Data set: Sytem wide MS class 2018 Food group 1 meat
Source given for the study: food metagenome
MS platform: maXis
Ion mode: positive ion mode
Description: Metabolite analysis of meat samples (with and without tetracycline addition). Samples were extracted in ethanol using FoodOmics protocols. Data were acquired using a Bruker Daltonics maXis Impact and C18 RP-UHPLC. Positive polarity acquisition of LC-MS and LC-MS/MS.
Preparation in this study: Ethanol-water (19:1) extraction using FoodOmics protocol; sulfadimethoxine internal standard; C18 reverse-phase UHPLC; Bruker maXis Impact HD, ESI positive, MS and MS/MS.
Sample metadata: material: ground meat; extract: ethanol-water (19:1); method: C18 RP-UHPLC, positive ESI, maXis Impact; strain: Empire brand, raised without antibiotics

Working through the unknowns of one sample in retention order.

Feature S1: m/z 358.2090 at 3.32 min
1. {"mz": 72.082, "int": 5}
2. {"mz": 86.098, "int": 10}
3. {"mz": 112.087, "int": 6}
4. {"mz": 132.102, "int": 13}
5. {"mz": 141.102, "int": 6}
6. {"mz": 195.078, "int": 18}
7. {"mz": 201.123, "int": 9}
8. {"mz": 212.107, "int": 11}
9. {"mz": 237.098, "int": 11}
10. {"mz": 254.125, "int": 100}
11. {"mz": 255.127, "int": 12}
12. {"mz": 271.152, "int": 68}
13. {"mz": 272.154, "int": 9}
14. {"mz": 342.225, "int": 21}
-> Ion formula probably C15H28N5O5+. This spectrum alone may not be enough to confirm it.
Peak assignments: 72.082 C4H10N+; 112.087 C5H10N3+; 132.102 C6H14NO2+; 195.078 C9H11N2O3+; 201.123 C9H17N2O3+; 254.125 C10H16N5O3+

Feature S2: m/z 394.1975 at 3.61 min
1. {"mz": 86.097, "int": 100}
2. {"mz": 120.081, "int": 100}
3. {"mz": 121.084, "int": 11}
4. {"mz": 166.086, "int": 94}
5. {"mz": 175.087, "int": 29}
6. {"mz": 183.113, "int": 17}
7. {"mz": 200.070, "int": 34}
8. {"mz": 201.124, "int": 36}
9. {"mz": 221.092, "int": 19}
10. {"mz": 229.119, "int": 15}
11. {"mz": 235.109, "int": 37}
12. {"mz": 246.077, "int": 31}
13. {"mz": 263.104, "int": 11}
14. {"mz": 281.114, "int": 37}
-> Likely formula C19H27N3O6 ([M+H]+, ion C19H28N3O6+).
Chance of each structure for C19H27N3O6 [M+H]+: Leu-Asp-Phe, CC(C)CC(N)C(=O)NC(CC(=O)O)C(=O)NC(Cc1ccccc1)C(=O)O, p=0.30; Ile-Asp-Phe, CCC(C)C(N)C(=O)NC(CC(=O)O)C(=O)NC(Cc1ccccc1)C(=O)O, p=0.04; other, p=0.66
Peak assignments: 86.097 C5H12N+; 120.081 C8H10N+; 166.086 C9H12NO2+; 175.087 C10H11N2O+; 183.113 C9H15N2O2+; 200.070 C12H10NO2+; 201.124 C9H17N2O3+; 221.092 C11H13N2O3+; 229.119 C10H17N2O4+; 235.109 C12H15N2O3+; 246.077 C13H12NO4+; 263.104 C13H15N2O4+; 281.114 C13H17N2O5+

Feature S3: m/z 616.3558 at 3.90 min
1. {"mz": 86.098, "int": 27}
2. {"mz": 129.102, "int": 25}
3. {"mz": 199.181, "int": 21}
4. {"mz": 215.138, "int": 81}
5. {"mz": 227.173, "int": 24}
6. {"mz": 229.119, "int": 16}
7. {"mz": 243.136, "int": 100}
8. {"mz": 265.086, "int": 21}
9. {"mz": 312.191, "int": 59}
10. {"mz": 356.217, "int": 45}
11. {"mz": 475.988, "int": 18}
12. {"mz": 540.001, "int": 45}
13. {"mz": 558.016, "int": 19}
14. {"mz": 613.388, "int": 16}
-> Ion formula probably C28H50N5O10+.
Peak assignments: 86.098 C5H12N+; 129.102 C6H13N2O+; 199.181 C11H23N2O+; 229.119 C10H17N2O4+; 243.136 C11H19N2O4+; 265.086 C17H13O3+; 312.191 C15H26N3O4+; 356.217 C17H30N3O5+

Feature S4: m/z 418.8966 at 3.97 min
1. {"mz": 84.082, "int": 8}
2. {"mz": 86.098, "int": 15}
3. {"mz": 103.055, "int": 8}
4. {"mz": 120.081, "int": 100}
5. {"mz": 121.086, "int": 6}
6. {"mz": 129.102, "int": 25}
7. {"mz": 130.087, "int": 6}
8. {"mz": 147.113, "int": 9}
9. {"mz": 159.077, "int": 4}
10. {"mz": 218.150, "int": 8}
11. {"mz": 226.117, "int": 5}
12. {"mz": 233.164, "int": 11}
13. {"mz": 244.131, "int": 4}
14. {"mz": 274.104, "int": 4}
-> By mass alone: 147.113 C6H15N2O2+, 120.081 C8H10N+, 84.082 C5H10N+.

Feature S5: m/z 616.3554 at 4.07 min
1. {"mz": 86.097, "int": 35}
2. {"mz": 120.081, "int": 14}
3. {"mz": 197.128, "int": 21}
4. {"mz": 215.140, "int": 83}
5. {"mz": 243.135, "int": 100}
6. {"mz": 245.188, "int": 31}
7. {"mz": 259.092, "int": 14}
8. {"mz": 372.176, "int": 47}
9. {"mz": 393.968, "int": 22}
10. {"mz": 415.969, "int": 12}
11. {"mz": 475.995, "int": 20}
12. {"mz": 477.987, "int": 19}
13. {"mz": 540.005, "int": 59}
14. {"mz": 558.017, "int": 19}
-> Likely formula C28H49N5O10 ([M+H]+, ion C28H50N5O10+).
Peak assignments: 86.097 C5H12N+; 120.081 C8H10N+; 197.128 C8H15N5O+•; 215.140 C10H19N2O3+; 243.135 C11H19N2O4+; 245.188 C12H25N2O3+

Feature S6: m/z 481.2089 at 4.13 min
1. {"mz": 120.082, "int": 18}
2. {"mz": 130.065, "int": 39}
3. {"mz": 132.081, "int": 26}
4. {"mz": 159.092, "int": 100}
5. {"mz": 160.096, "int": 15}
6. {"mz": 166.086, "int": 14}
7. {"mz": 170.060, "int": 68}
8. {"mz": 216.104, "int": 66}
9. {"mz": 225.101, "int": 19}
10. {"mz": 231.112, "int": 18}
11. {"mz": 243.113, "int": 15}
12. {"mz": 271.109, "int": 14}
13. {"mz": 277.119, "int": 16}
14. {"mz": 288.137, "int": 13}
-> [M+H]+ of C25H28N4O6; probably NC(Cc1c[nH]c2ccccc12)C(=O)NC(CCC(=O)O)C(=O)NC(Cc1ccccc1)C(=O)O or a near isomer.
Chance of each structure for C25H28N4O6 [M+H]+: NC(Cc1c[nH]c2ccccc12)C(=O)NC(CCC(=O)O)C(=O)NC(Cc1ccccc1)C(=O)O, p=0.75; other, p=0.25
Peak assignments: 130.065 C9H8N+; 132.081 C9H10N+; 159.092 C10H11N2+; 166.086 C9H12NO2+; 225.101 C11H15NO4+•; 243.113 C14H15N2O2+; 271.109 C15H15N2O3+; 277.119 C14H17N2O4+

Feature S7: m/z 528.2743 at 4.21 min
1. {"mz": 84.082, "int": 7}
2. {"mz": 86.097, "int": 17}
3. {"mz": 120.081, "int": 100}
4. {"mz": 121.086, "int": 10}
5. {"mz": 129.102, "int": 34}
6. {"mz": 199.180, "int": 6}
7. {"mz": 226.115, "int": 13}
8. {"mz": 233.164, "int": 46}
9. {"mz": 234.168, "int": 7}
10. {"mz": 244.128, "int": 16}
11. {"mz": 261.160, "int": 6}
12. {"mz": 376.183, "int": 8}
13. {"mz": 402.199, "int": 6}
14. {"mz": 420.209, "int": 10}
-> By mass alone: 120.081 C8H10N+, 86.097 C5H12N+, 84.082 C5H10N+.

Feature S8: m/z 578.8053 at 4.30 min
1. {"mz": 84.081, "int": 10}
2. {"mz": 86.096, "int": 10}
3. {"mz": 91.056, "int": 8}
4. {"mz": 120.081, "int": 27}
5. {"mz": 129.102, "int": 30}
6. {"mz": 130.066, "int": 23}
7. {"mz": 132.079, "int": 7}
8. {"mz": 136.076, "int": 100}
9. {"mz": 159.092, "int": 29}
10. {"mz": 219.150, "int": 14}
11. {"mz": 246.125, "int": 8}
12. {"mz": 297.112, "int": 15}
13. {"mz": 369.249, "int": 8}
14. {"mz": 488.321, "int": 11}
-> By mass alone: 159.092 C10H11N2+, 136.076 C8H10NO+, 130.066 C9H8N+, 120.081 C8H10N+, 86.096 C5H12N+, 84.081 C5H10N+.

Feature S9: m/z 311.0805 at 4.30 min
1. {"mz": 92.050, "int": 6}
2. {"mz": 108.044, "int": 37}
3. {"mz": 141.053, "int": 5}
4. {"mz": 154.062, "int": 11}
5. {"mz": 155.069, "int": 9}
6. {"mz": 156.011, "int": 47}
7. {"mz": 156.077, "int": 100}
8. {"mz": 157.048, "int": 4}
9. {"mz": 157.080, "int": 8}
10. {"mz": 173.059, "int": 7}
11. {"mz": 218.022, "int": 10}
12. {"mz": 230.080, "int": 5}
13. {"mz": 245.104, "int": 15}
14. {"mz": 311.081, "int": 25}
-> Likely Sulfadimethoxine, COc1cc(NS(=O)(=O)c2ccc(N)cc2)nc(OC)n1 (C12H14N4O4S, [M+H]+). Class: Benzene and substituted derivatives.
Chance of each structure for C12H14N4O4S [M+H]+: Sulfadimethoxine, COc1cc(NS(=O)(=O)c2ccc(N)cc2)nc(OC)n1, p=0.79; sulphamoprine, COc1cc(OC)nc(NS(=O)(=O)c2ccc(N)cc2)n1, p=0.09; Sulfadoxine, COc1ncnc(NS(=O)(=O)c2ccc(N)cc2)c1OC, p=0.05; other, p=0.07
Peak assignments: 92.050 C6H6N+ from *c1ccc(N)cc1; 108.044 C6H6NO+; 154.062 C6H8N3O2+ from *Nc1cc(OC)nc(OC)n1; 156.011 C6H6NO2S+ from *S(=O)(=O)c1ccc(N)cc1; 156.077 C6H10N3O2+ from *Nc1cc(OC)nc(OC)n1; 245.104 C12H13N4O2+; 311.081 C12H15N4O4S+ (precursor)

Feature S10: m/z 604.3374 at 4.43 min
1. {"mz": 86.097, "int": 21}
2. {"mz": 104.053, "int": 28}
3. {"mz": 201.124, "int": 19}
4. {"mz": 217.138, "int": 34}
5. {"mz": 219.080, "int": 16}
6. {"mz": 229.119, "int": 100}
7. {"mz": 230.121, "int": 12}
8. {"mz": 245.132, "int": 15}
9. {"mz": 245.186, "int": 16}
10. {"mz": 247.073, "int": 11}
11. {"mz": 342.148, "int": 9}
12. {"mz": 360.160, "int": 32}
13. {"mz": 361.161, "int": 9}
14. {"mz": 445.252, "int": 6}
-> Likely formula C27H49N5O8S ([M+H]+, ion C27H50N5O8S+).
Peak assignments: 86.097 C5H12N+; 104.053 C4H10NS+; 201.124 C9H17N2O3+; 217.138 C10H21N2OS+; 229.119 C10H17N2O4+; 245.186 C12H25N2O3+; 247.073 C7H13N5O3S+•; 342.148 C15H24N3O4S+; 360.160 C15H26N3O5S+; 445.252 C25H37N2O3S+

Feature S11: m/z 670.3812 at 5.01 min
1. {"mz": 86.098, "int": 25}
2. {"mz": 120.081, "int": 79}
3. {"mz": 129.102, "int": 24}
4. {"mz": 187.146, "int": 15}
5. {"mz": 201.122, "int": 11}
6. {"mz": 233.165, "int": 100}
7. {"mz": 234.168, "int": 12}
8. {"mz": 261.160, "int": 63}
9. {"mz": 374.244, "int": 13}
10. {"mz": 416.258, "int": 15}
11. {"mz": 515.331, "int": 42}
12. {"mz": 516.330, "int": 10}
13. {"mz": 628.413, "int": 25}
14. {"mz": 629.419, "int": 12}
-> By mass alone: 120.081 C8H10N+.

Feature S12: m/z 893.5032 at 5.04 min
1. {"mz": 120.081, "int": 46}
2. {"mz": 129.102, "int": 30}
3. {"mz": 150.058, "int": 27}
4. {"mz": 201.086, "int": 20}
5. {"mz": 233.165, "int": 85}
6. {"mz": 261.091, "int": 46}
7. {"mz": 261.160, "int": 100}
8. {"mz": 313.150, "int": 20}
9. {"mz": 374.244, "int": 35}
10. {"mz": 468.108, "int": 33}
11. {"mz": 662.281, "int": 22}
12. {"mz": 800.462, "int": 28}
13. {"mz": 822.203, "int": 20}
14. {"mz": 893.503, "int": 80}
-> By mass alone: 120.081 C8H10N+.

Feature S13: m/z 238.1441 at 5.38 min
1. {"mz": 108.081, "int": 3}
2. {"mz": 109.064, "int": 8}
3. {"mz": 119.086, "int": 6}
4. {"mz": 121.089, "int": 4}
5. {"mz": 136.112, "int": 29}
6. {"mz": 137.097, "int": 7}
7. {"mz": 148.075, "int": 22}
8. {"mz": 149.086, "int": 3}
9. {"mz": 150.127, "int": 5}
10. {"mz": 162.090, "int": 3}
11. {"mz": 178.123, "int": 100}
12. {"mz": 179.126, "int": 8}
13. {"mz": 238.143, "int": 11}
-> Likely formula C13H19NO3 ([M+H]+, ion C13H20NO3+).
Peak assignments: 109.064 C7H9O+; 119.086 C9H11+; 136.112 C9H14N+; 137.097 C9H13O+; 150.127 C10H16N+; 178.123 C11H16NO+; 238.143 C13H20NO3+ (precursor)

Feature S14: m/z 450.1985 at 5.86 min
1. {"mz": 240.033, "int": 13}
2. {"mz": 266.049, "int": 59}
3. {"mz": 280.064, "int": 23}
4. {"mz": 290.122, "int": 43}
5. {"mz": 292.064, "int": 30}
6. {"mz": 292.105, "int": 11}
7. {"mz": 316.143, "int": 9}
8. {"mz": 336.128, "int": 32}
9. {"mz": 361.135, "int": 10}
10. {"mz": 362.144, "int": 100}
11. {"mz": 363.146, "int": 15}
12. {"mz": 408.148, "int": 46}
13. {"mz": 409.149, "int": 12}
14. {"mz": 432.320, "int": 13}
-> Ion formula probably C23H32NO6S+.
Peak assignments: 240.033 C10H10NO4S+; 266.049 C12H12NO4S+; 280.064 C13H14NO4S+; 290.122 C16H20NO2S+; 292.064 C14H14NO4S+; 336.128 C17H22NO4S+; 362.144 C19H24NO4S+; 408.148 C20H26NO6S+

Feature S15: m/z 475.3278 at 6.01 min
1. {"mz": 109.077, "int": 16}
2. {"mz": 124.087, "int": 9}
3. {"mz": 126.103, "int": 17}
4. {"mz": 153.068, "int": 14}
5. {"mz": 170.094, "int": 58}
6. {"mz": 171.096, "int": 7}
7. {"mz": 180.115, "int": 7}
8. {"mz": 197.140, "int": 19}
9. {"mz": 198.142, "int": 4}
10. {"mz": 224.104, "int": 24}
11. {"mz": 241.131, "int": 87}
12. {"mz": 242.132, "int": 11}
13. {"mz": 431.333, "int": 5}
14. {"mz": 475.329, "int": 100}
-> Ion formula probably C26H43N4O4+.
Chance of each structure for C26H42N4O4 [M+H]+: CCCC=CCC=CCCCCCCCC(=O)NCCC(=O)NC(Cc1cncn1C)C(=O)O (in silico), p=0.20; other, p=0.80
Peak assignments: 109.077 C6H9N2+; 124.087 C6H10N3+; 126.103 C6H12N3+; 197.140 C9H17N4O+; 224.104 C10H14N3O3+; 241.131 C10H17N4O3+; 475.329 C26H43N4O4+ (precursor)

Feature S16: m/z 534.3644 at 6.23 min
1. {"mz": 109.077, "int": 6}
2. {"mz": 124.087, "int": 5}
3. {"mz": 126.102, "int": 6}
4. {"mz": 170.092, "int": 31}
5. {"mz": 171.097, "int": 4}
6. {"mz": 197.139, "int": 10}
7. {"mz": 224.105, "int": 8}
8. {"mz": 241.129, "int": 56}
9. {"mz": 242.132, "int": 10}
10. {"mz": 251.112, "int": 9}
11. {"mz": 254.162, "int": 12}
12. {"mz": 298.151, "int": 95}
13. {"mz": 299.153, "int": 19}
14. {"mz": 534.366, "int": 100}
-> By mass alone: 126.102 C6H12N3+, 124.087 C6H10N3+, 109.077 C6H9N2+.

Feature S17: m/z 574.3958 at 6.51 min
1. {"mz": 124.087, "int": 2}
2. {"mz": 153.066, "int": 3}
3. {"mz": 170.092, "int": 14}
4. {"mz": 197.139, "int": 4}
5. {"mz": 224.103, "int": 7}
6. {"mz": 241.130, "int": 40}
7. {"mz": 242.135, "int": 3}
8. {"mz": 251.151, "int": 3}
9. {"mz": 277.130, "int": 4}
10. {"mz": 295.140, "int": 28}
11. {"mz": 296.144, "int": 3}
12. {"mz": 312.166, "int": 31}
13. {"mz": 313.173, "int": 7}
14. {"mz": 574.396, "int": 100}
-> Likely formula C31H51N5O5 ([M+H]+, ion C31H52N5O5+). Class: Carboxylic acids and derivatives.
Chance of each structure for C31H51N5O5 [M+H]+: CCCCCC=CCC=CCCCCCCCC(=O)NCCC(=O)NCCC(=O)NC(Cc1cncn1C)C(=O)O (in silico), p=0.21; other, p=0.79
Peak assignments: 124.087 C6H10N3+; 153.066 C7H9N2O2+; 170.092 C7H12N3O2+; 224.103 C10H14N3O3+; 241.130 C10H17N4O3+; 251.151 C12H19N4O2+; 277.130 C13H17N4O3+; 295.140 C13H19N4O4+; 312.166 C13H22N5O4+; 574.396 C31H52N5O5+ (precursor)

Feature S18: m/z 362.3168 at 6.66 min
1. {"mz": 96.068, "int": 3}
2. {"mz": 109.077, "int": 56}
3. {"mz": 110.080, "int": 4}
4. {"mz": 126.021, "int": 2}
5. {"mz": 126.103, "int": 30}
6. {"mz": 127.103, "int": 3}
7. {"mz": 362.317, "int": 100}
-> Likely formula C22H39N3O ([M+H]+, ion C22H40N3O+).
Peak assignments: 109.077 C6H9N2+; 126.103 C6H12N3+; 362.317 C22H40N3O+ (precursor)

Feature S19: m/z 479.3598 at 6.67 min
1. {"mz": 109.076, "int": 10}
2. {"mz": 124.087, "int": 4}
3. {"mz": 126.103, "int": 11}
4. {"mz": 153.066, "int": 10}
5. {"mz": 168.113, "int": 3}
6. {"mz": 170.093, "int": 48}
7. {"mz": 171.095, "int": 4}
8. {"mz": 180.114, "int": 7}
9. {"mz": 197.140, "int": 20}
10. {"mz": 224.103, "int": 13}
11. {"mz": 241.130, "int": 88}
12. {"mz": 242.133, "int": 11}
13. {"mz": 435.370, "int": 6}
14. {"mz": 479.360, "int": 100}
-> [M+H]+ of C26H46N4O4; probably CCCCCCCCCCCCCCCC(=O)NCCC(=O)NC(Cc1cncn1C)C(=O)O or a near isomer. Class: Carboxylic acids and derivatives.
Chance of each structure for C26H46N4O4 [M+H]+: CCCCCCCCCCCCCCCC(=O)NCCC(=O)NC(Cc1cncn1C)C(=O)O, p=0.77; other, p=0.23
Peak assignments: 109.076 C6H9N2+; 124.087 C6H10N3+; 126.103 C6H12N3+; 153.066 C7H9N2O2+; 170.093 C7H12N3O2+; 180.114 C9H14N3O+; 197.140 C9H17N4O+; 224.103 C10H14N3O3+; 241.130 C10H17N4O3+; 435.370 C25H47N4O2+; 479.360 C26H47N4O4+ (precursor)

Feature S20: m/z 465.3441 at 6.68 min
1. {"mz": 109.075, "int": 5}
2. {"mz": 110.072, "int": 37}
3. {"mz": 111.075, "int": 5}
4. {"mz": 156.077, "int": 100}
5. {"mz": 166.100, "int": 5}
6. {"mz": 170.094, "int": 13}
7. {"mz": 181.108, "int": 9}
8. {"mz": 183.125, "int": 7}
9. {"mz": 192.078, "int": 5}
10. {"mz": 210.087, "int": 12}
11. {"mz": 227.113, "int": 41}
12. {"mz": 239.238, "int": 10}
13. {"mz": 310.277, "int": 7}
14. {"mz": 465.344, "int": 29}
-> [M+H]+ of C25H44N4O4; a weak lead is CCCCCCCCCCCCCCCC(=O)NCCC(=O)NC(Cc1cnc[nH]1)C(=O)O or something close to it.
Chance of each structure for C25H44N4O4 [M+H]+: CCCCCCCCCCCCCCCC(=O)NCCC(=O)NC(Cc1cnc[nH]1)C(=O)O, p=0.66; other, p=0.34
Peak assignments: 110.072 C5H8N3+; 156.077 C6H10N3O2+; 183.125 C8H15N4O+; 192.078 C9H10N3O2+; 210.087 C9H12N3O3+; 239.238 C16H31O+; 465.344 C25H45N4O4+ (precursor)

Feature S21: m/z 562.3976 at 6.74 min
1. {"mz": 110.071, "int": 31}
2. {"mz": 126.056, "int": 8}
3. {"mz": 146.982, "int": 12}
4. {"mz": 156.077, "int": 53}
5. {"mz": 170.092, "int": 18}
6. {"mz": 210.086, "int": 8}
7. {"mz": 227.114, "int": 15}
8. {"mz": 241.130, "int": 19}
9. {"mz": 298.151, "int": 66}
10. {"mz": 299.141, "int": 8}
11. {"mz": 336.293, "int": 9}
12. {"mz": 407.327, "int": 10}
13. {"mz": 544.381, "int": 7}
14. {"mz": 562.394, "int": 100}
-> By mass alone: 170.092 C7H12N3O2+, 156.077 C6H10N3O2+, 126.056 C6H8NO2+, 110.071 C5H8N3+.

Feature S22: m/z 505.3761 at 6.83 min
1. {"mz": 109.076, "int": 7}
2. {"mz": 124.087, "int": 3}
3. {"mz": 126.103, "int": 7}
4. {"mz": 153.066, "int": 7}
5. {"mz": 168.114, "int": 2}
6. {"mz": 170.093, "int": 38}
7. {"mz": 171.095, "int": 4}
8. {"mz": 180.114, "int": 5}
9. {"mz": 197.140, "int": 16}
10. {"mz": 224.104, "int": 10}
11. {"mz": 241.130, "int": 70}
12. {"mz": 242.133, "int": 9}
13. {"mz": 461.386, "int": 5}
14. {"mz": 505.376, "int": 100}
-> [M+H]+ of C28H48N4O4; a weak lead is CCCCCCCCC=CCCCCCCCC(=O)NCCC(=O)NC(Cc1cncn1C)C(=O)O or something close to it. Class: Carboxylic acids and derivatives.
Chance of each structure for C28H48N4O4 [M+H]+: CCCCCCCCC=CCCCCCCCC(=O)NCCC(=O)NC(Cc1cncn1C)C(=O)O, p=0.69; other, p=0.31
Peak assignments: 109.076 C6H9N2+; 124.087 C6H10N3+; 126.103 C6H12N3+; 153.066 C7H9N2O2+; 170.093 C7H12N3O2+; 180.114 C9H14N3O+; 197.140 C9H17N4O+; 224.104 C10H14N3O3+; 241.130 C10H17N4O3+; 461.386 C27H49N4O2+; 505.376 C28H49N4O4+ (precursor)

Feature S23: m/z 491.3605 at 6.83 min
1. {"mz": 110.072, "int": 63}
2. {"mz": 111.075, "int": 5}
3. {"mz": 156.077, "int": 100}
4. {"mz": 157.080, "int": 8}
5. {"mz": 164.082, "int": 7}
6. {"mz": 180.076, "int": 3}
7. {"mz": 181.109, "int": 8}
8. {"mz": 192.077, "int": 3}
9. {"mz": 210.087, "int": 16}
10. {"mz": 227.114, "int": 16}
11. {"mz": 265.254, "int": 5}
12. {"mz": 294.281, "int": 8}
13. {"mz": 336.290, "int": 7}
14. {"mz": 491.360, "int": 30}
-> Tentatively the lipid FA 18:1 amide of carnosine (C27H46N4O4, [M+H]+).
Peak assignments: 110.072 C5H8N3+; 156.077 C6H10N3O2+; 164.082 C8H10N3O+; 181.109 C8H13N4O+; 210.087 C9H12N3O3+; 227.114 C9H15N4O3+; 265.254 C18H33O+; 294.281 C19H36NO+; 336.290 C21H38NO2+; 491.360 C27H47N4O4+ (precursor)

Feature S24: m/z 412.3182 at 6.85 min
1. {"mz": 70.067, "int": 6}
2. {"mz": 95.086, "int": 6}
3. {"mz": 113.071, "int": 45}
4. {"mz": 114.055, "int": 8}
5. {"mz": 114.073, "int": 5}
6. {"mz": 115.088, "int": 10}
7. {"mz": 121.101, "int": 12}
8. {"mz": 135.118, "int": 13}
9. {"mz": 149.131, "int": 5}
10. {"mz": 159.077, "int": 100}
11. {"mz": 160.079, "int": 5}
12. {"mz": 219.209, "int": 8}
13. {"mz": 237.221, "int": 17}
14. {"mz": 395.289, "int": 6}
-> Tentatively the lipid FA 16:1 amide of citrulline (C22H41N3O4, [M+H]+).
Peak assignments: 95.086 C7H11+; 113.071 C5H9N2O+; 114.055 C5H8NO2+; 121.101 C9H13+; 135.118 C10H15+; 159.077 C6H11N2O3+

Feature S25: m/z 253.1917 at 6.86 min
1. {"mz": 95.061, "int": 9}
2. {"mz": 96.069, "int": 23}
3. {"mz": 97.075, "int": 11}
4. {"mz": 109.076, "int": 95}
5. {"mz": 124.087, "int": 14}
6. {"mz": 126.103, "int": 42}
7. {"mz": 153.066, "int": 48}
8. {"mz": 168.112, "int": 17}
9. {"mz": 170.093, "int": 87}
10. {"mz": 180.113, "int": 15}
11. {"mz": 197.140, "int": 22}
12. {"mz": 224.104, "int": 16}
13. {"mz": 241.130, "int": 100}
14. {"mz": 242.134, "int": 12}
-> By mass alone: 109.076 C6H9N2+, 95.061 C5H7N2+.

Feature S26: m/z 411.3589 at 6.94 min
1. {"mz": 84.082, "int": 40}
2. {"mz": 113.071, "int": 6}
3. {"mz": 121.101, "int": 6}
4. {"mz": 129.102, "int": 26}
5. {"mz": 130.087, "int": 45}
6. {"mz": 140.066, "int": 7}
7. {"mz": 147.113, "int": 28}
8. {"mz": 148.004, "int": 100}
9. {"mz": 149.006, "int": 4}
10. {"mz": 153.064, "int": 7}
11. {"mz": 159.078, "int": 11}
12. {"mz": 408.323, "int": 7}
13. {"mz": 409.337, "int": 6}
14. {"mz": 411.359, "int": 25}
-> Likely formula C24H46N2O3 ([M+H]+, ion C24H47N2O3+). Class: Carboxylic acids and derivatives.
Peak assignments: 84.082 C5H10N+; 113.071 C5H9N2O+; 121.101 C9H13+; 129.102 C6H13N2O+; 130.087 C6H12NO2+; 147.113 C6H15N2O2+; 411.359 C24H47N2O3+ (precursor)

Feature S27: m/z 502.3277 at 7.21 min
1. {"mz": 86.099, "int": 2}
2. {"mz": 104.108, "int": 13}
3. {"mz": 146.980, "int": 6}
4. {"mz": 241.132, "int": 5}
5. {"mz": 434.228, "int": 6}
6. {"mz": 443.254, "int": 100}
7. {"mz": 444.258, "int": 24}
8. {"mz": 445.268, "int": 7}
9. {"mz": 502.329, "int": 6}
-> Likely formula C24H50NO6P ([M+Na]+, ion C24H50NNaO6P+). Class: Glycerophospholipids.
Peak assignments: 104.108 C5H14NO+; 443.254 C21H41NaO6P+; 445.268 C21H43NaO6P+; 502.329 C24H50NNaO6P+ (precursor)

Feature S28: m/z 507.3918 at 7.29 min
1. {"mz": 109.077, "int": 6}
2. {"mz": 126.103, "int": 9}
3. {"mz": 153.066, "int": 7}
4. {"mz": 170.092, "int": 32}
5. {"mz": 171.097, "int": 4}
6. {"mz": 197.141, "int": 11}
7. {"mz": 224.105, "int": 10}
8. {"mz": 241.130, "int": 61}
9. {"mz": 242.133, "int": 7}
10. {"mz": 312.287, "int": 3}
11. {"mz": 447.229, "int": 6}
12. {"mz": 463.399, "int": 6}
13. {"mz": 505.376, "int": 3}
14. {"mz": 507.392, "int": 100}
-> [M+H]+ of C28H50N4O4; probably CCCCCCCCCCCCCCCCCC(=O)NCCC(=O)NC(Cc1cncn1C)C(=O)O or a near isomer. Class: Carboxylic acids and derivatives.
Chance of each structure for C28H50N4O4 [M+H]+: CCCCCCCCCCCCCCCCCC(=O)NCCC(=O)NC(Cc1cncn1C)C(=O)O, p=0.75; other, p=0.25
Peak assignments: 109.077 C6H9N2+; 126.103 C6H12N3+; 153.066 C7H9N2O2+; 170.092 C7H12N3O2+; 197.141 C9H17N4O+; 241.130 C10H17N4O3+; 507.392 C28H51N4O4+ (precursor)

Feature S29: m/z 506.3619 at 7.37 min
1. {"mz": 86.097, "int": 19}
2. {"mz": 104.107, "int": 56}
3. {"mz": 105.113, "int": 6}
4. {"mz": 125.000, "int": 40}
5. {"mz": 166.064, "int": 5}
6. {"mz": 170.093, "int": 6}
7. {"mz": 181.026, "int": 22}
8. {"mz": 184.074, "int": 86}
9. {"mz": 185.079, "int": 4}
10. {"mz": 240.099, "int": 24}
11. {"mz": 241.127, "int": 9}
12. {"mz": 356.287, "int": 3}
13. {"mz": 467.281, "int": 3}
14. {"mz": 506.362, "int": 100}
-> Tentatively the lipid LPC O-18:2 (C26H52NO6P, [M+H]+).
Peak assignments: 86.097 C5H12N+; 104.107 C5H14NO+; 125.000 C2H6O4P+; 181.026 C5H10O5P+; 184.074 C5H15NO4P+; 506.362 C26H53NO6P+ (precursor)
